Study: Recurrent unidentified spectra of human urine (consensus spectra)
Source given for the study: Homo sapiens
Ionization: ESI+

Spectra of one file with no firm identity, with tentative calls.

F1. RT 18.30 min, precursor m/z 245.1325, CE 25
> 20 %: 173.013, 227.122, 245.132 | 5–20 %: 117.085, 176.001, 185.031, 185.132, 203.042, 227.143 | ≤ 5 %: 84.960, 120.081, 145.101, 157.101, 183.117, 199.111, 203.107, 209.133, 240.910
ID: Mass differences fit H2O to 227.122.

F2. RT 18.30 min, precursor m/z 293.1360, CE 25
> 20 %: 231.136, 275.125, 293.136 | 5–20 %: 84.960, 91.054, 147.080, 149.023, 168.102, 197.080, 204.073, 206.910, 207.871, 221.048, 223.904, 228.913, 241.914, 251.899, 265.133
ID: Mass differences fit H2O to 275.125. Likely formula C14H22O5 ([M+Na]+, ion C14H22NaO5+).

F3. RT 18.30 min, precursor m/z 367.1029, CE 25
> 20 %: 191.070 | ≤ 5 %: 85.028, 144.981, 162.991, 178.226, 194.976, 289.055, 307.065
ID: Mass differences fit C6H8O6 to 191.070. Likely formula C17H18O9 ([M+H]+, ion C17H19O9+). This scan alone may not settle the call.

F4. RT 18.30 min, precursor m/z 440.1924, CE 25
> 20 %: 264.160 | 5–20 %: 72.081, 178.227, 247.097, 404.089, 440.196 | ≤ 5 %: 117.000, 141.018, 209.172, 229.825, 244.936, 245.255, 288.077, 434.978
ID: Mass differences fit C6H8O6 to 264.160. Low-mass fragments fit 72.081 C4H10N+. Ranked ion formulas (unconfirmed): C21H30NO9+ (45% of fragment height).

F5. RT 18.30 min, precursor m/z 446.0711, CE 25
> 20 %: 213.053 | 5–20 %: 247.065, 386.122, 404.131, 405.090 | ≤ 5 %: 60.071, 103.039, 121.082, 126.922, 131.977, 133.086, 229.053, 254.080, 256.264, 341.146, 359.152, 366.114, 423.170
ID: Likely formula C19H21NO6S2 ([M+Na]+, ion C19H21NNaO6S2+).
Chance of each structure for C19H21NO6S2 [M+Na]+: 0.46 5-hydroxy-6-methoxy duloxetine sulfate*, CNCCC(Oc1cccc2c(OS(=O)(=O)O)c(OC)ccc12)c1cccs1; 0.54 none of these

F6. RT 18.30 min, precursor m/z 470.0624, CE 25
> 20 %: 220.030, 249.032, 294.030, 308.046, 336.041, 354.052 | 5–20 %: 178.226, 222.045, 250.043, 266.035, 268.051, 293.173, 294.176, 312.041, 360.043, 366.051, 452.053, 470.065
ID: Mass differences fit H2O to 452.053, C6H8O6 to 294.030.

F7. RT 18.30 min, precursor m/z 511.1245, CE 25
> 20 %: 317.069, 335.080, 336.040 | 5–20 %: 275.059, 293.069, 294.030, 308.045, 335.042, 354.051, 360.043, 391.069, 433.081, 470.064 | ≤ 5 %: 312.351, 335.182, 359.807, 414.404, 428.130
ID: Mass differences fit C8H13NO5 to 308.045.

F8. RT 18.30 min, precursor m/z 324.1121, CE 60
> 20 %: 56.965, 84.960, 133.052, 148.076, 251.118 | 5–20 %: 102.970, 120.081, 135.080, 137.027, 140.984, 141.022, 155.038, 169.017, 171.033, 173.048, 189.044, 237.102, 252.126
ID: Low-mass fragments fit 120.081 C8H10N+.

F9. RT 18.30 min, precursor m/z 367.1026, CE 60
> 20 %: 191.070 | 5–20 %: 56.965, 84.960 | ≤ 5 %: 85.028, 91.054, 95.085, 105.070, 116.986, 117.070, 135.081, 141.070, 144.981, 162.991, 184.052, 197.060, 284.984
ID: Mass differences fit C6H8O6 to 191.070. Likely formula C17H18O9 ([M+H]+, ion C17H19O9+).

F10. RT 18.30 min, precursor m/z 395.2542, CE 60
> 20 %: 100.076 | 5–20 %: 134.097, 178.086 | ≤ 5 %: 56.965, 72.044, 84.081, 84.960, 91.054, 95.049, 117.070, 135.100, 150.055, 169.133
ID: Likely formula C21H34N2O5 ([M+H]+, ion C21H35N2O5+). This scan alone may not settle the call.

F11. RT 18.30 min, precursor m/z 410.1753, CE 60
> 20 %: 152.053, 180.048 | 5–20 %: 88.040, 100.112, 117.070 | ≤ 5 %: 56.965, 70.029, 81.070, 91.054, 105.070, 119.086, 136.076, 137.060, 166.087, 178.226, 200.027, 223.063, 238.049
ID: Low-mass fragments fit 117.070 C9H9+, 100.112 C6H14N+, 88.040 C3H6NO2+. Ranked ion formulas (unconfirmed): C19H28N3O5S+ (89% of fragment height).

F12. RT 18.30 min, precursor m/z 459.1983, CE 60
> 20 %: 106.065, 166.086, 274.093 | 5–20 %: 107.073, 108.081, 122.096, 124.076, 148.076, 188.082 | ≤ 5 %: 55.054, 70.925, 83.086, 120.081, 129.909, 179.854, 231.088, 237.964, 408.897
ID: Best ion formula, uncertain: C20H31N2O10+. This scan alone may not settle the call.

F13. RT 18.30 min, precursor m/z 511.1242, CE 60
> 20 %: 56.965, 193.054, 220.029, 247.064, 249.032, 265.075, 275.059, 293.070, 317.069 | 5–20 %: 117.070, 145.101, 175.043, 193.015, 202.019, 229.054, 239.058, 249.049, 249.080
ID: Low-mass fragments fit 145.101 C11H13+, 117.070 C9H9+.

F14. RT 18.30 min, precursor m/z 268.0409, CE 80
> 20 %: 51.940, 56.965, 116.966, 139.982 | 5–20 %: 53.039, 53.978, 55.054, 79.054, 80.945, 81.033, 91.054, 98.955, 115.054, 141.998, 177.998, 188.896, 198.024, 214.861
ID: Low-mass fragments fit 115.054 C9H7+, 81.033 C5H5O+, 55.054 C4H7+, 53.039 C4H5+.

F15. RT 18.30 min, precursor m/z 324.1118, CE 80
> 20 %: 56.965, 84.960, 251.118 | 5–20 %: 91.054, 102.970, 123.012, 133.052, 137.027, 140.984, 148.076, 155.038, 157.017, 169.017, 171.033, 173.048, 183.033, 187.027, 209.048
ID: Low-mass fragments fit 148.076 C9H10NO+, 91.054 C7H7+.

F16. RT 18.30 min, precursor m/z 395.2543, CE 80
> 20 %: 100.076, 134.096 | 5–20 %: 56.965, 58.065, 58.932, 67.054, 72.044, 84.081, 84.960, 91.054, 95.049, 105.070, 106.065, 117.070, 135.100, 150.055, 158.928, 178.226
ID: Likely formula C21H34N2O5 ([M+H]+, ion C21H35N2O5+). This scan alone may not settle the call.

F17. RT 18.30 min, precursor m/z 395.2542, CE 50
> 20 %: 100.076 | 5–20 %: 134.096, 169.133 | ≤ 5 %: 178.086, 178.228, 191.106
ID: Likely formula C21H34N2O5 ([M+H]+, ion C21H35N2O5+). This scan alone may not settle the call.

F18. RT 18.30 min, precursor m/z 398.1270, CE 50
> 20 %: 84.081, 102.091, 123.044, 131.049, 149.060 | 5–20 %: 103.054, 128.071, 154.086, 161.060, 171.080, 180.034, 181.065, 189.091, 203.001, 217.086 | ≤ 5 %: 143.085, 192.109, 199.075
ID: Best ion formula, uncertain: C21H21ClN3O3+.

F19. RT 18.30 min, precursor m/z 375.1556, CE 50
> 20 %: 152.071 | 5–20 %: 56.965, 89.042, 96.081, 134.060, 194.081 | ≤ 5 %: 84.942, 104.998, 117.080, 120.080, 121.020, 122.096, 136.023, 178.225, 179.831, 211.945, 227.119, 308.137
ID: Best ion formula, uncertain: C19H23N2O6+.

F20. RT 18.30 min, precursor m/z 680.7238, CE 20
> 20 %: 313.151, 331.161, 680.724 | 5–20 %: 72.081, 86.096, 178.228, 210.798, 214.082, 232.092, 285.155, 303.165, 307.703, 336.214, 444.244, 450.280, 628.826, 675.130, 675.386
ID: Low-mass fragments fit 86.096 C5H12N+, 72.081 C4H10N+.

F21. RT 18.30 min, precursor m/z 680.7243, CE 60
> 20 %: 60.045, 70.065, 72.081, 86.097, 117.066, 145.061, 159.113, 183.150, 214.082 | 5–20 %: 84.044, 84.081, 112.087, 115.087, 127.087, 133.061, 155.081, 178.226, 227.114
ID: Low-mass fragments fit 145.061 C5H9N2O3+, 86.097 C5H12N+, 72.081 C4H10N+, 70.065 C4H8N+, 60.045 C2H6NO+.

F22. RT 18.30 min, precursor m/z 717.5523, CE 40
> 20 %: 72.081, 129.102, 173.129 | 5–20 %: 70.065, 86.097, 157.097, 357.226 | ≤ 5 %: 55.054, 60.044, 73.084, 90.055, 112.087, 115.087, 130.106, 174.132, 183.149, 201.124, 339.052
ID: Low-mass fragments fit 173.129 C8H17N2O2+, 129.102 C6H13N2O+, 86.097 C5H12N+, 72.081 C4H10N+, 70.065 C4H8N+.

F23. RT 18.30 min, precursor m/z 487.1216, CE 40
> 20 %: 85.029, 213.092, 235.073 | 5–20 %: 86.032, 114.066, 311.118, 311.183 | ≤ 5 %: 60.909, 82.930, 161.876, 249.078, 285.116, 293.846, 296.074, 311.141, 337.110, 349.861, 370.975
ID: Low-mass fragments fit 114.066 C4H8N3O+, 85.029 C4H5O2+.

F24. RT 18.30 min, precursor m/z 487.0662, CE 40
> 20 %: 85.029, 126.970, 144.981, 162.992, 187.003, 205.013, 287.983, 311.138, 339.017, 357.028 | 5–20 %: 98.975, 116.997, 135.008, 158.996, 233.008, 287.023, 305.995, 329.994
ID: Low-mass fragments fit 85.029 C4H5O2+.

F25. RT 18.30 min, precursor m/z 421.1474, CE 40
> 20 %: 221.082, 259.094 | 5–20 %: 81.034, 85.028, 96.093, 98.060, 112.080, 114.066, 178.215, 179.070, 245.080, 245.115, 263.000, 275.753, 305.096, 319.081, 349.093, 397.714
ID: Mass differences fit C6H10O5 to 259.094, C6H8O6 to 245.115. Best ion formula, uncertain: C19H26NaO9+.
